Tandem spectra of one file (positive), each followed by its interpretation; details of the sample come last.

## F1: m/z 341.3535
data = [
    (296.295, 100, "C19H38NO+ loss of C2H7N"),
    (297.298, 13),
    (341.352, 11, "precursor")
]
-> [M+H]+ of C21H44N2O; probably N-[3-(dimethylamino)propyl]hexadecanamide, CCCCCCCCCCCCCCCC(=O)NCCCN(C)C or a near isomer. Class: Fatty Acyls. (p = 0.71). Elutes at 459 s.
Possible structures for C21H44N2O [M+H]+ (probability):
- 0.71 N-[3-(dimethylamino)propyl]hexadecanamide, CCCCCCCCCCCCCCCC(=O)NCCCN(C)C
- 0.29 none of these

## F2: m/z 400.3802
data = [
    (311.295, 100, "C20H39O2+ loss of C4H11NO"),
    (312.297, 21),
    (400.378, 15, "precursor")
]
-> [M]+ of C24H50NO3; a weak lead is 2-hydroxyethyl-dimethyl-(2-octadecanoyloxyethyl)azanium, CCCCCCCCCCCCCCCCCC(=O)OCC[N+](C)(C)CCO or something close to it. (p = 0.59). Elutes at 534 s.
Possible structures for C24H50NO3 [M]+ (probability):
- 0.59 2-hydroxyethyl-dimethyl-(2-octadecanoyloxyethyl)azanium, CCCCCCCCCCCCCCCCCC(=O)OCC[N+](C)(C)CCO
- 0.41 none of these

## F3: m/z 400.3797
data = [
    (311.294, 100, "C20H39O2+ loss of C4H11NO"),
    (312.297, 26),
    (400.378, 17, "precursor")
]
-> [M]+ of C24H50NO3; a weak lead is 2-hydroxyethyl-dimethyl-(2-octadecanoyloxyethyl)azanium, CCCCCCCCCCCCCCCCCC(=O)OCC[N+](C)(C)CCO or something close to it. (p = 0.59). Elutes at 533 s.
Possible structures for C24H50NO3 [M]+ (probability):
- 0.59 2-hydroxyethyl-dimethyl-(2-octadecanoyloxyethyl)azanium, CCCCCCCCCCCCCCCCCC(=O)OCC[N+](C)(C)CCO
- 0.41 none of these

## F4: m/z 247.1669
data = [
    (107.061, 10, "C6H7N2+"),
    (124.087, 100, "C6H10N3+"),
    (125.090, 7),
    (148.086, 31, "C8H10N3+ loss of C4H9N3"),
    (149.087, 4),
    (165.112, 11, "C8H13N4+ loss of C4H6N2"),
    (189.112, 6, "C10H13N4+ loss of C2H6N2")
]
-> Best ion formula, uncertain: C12H19N6+. (p = 0.74). Elutes at 856 s.

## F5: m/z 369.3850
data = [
    (324.327, 100, "C21H42NO+ loss of C2H7N"),
    (325.328, 18),
    (369.384, 17, "precursor")
]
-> [M+H]+ of C23H48N2O; probably Stearamidopropyl dimethylamine, CCCCCCCCCCCCCCCCCC(=O)NCCCN(C)C or a near isomer. Class: Fatty Acyls. (p = 0.80). Elutes at 501 s.
Possible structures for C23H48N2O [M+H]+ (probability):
- 0.80 Stearamidopropyl dimethylamine, CCCCCCCCCCCCCCCCCC(=O)NCCCN(C)C
- 0.20 none of these

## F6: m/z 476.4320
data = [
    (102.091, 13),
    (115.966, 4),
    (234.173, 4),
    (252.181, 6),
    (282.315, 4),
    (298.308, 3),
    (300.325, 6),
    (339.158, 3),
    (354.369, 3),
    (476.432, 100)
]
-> Tentative formulas, best first: C27H58NO5+ (71% of fragment height). Under C27H58NO5+: main product ions: 354.369 C23H48NO+, 300.325 C19H42NO+, 298.308 C19H40NO+, 282.315 C19H40N+, 252.181 C11H26NO5+. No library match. Elutes at 461 s.

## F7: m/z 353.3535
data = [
    (109.106, 2),
    (141.103, 2, "C7H13N2O+"),
    (309.324, 4, "C20H41N2+ loss of C2H4O"),
    (310.311, 2, "C20H40NO+ loss of C2H5N"),
    (324.324, 23, "C21H42NO+ loss of CH3N"),
    (325.328, 4),
    (338.340, 3),
    (353.352, 100, "precursor")
]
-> Likely formula C22H44N2O ([M+H]+, ion C22H45N2O+). (p = 0.78). Elutes at 502 s.
Possible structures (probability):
- 0.43 2-(2-heptadecyl-4,5-dihydroimidazol-1-yl)ethanol, CCCCCCCCCCCCCCCCCC1=NCCN1CCO as [M+H]+
- 0.04 CCCCCCCCCCCCCCCC1=NCC[N+]1(CC)CCO as [M]+
- 0.53 none of these

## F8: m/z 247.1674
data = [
    (107.061, 9, "C6H7N2+"),
    (124.088, 100, "C6H10N3+"),
    (125.090, 8),
    (148.087, 31, "C8H10N3+ loss of C4H9N3"),
    (165.113, 10, "C8H13N4+ loss of C4H6N2"),
    (189.111, 6, "C10H13N4+ loss of C2H6N2")
]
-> Best ion formula, uncertain: C12H19N6+. (p = 0.74). Elutes at 854 s.

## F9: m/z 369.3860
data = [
    (324.327, 100, "C21H42NO+ loss of C2H7N"),
    (325.329, 18),
    (369.383, 15, "precursor")
]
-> [M+H]+ of C23H48N2O; probably Stearamidopropyl dimethylamine, CCCCCCCCCCCCCCCCCC(=O)NCCCN(C)C or a near isomer. Class: Fatty Acyls. (p = 0.80). Elutes at 504 s.
Possible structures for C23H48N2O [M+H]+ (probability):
- 0.80 Stearamidopropyl dimethylamine, CCCCCCCCCCCCCCCCCC(=O)NCCCN(C)C
- 0.20 none of these

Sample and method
Study organism: Homo sapiens
Mass spectrometer: maXis
Material: child mattress dust
Health: no asthma
Title: Mattress Dust
Keywords: asthma
Accession: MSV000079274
